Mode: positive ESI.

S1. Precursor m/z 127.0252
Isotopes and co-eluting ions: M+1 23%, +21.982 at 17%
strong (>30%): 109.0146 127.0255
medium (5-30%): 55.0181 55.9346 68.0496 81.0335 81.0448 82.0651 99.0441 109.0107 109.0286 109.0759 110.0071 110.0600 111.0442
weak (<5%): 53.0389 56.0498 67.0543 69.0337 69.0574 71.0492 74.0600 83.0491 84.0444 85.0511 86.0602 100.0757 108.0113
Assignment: The ion is C2H8NO3S+. The selected precursor is its M+1 isotope peak. Retention 0.7 min. CE 40.

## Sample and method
Organism or sample type: Homo sapiens
Instrument: Thermo Q Exactive HF-X Orbitrap
Material: monocytes (cultured cells)
Treatment: beta-glucan
Method: reversed phase C18, positive mode
Sample: chromatography: Reversed phase; ACQUITY UPLC BEH C18 (100 x 2.1mm,1.7um); sample source: Cultured cells
Title: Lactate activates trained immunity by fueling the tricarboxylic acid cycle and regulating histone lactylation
